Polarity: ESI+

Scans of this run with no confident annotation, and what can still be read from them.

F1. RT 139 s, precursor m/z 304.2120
72.0811/100
101.0597/34 <C5H9O2+>
118.0500/27
144.0294/27
144.0811/32
149.0961/28 <C10H13O+>
159.0918/70
188.0710/84
190.0346/27
205.0974/60
207.1382/77 <C13H19O2+ (loss of C2H11NO3)>
225.1489/32 <C13H21O3+ (loss of C2H9NO2)>
269.1752/29 <C15H25O4+ (loss of H2O + NH3)>
287.1385/34
Call: Tentative composition C15H30NO5+. A better scan would help confirm this. Confidence 0.80.

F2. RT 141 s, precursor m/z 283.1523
93.0700/2 <C7H9+>
99.0442/6 <C5H7O2+>
107.0856/3 <C8H11+>
149.0966/2 <C10H13O+>
183.1018/3 <C10H15O3+>
188.0702/3
209.1175/3 <C12H17O3+ (loss of CH7NaO2)>
247.1327/2
247.1444/9
249.1483/3
265.1421/19 <C13H22NaO4+ (loss of H2O)>
265.1552/8
266.1453/2
283.1519/100 <C13H24NaO5+ precursor>
Call: Likely formula C13H24O5 ([M+Na]+, ion C13H24NaO5+). A better scan would help confirm this. Confidence 0.77.

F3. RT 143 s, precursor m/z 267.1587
99.0440/54 <C5H7O2+>
101.0598/36 <C5H9O2+>
107.0855/42 <C8H11+>
109.0650/64 <C7H9O+>
121.1014/37 <C9H13+>
122.0715/37
123.0805/42 <C8H11O+>
145.1015/34 <C11H13+>
149.0962/45 <C10H13O+>
173.0965/46 <C12H13O+ (loss of C3H10O3)>
209.1176/95 <C12H17O3+ (loss of C3H6O)>
249.1485/35 <C15H21O3+ (loss of H2O)>
249.1599/37
267.1573/100 <C15H23O4+ precursor>
Call: Likely formula C15H22O4 ([M+H]+, ion C15H23O4+). A better scan would help confirm this. Confidence 0.81.
Possible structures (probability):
  Dihydroartemisinin, CC1CCC2C(C)C(O)OC3OC4(C)CCC1C32OO4 as [M+H-H2O]+ (18%)
  CC1=COC2OC3(C)CCC4C(C)CCC1C24OO3 as [M+H]+ (11%)
  none of these (71%)

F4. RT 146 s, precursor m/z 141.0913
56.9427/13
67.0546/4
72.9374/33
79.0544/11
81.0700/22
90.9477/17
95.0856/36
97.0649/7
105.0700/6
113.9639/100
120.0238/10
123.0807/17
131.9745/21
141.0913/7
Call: Composition C8H13O2+; not identified further. A better scan would help confirm this. Much of the strong signal is not assigned to this ion.

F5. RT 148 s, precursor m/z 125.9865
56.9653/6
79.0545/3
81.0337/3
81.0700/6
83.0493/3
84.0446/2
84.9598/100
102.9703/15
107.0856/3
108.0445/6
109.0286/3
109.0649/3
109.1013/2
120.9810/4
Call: Probably not a sample metabolite as such: calcium adduct ion, CaC3H4NO2+. Confidence 0.65.

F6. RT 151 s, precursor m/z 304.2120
97.0648/16 <C6H9O+>
99.0441/28 <C5H7O2+>
101.0598/39 <C5H9O2+>
109.0649/16 <C7H9O+>
123.0808/19 <C8H11O+>
125.0964/18 <C8H13O+>
143.1069/42 <C8H15O2+>
149.0963/39 <C10H13O+>
205.1225/15 <C13H17O2+ (loss of C2H13NO3)>
207.1383/100 <C13H19O2+ (loss of C2H11NO3)>
223.1324/20 <C13H19O3+ (loss of C2H11NO2)>
225.1485/72 <C13H21O3+ (loss of C2H9NO2)>
241.1434/19 <C13H21O4+ (loss of C2H9NO)>
243.1591/29 <C13H23O4+ (loss of C2H7NO)>
Call: Tentative composition C15H30NO5+. Confidence 0.59.

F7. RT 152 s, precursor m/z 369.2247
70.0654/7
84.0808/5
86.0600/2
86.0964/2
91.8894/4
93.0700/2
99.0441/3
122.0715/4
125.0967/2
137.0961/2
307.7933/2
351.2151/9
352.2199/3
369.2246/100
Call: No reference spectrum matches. Formula candidates: C16H29N6O4+ (score 0.80, explains 65%). The first would be C16H28N6O4 as [M+H]+. If C16H29N6O4+: peaks explained: 351.2151 C16H27N6O3+, 137.0961 C9H13O+, 125.0967 C8H13O+, 122.0715 C6H8N3+, 99.0441 C5H7O2+, 93.0700 C7H9+, 86.0964 C5H12N+, 86.0600 C4H8NO+, 84.0808 C5H10N+, 70.0654 C4H8N+. Neutral losses: H2O to 351.2151.

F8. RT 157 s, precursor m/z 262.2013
71.0494/17 <C4H7O+>
109.1013/25 <C8H13+>
121.1013/21 <C9H13+>
123.0806/49 <C8H11O+>
127.0756/30 <C7H11O2+>
127.1120/33 <C8H15O+>
133.1015/24 <C10H13+>
151.1119/28 <C10H15O+>
186.1491/18 <C10H20NO2+ (loss of C3H8O2)>
191.1434/22 <C13H19O+ (loss of H9NO3)>
209.1173/18
209.1538/100 <C13H21O2+ (loss of 2 H2O + NH3)>
227.1279/19
227.1642/18 <C13H23O3+ (loss of H2O + NH3)>
Call: Likely formula C13H24O4 ([M+NH4]+, ion C13H28NO4+). Confidence 0.89.
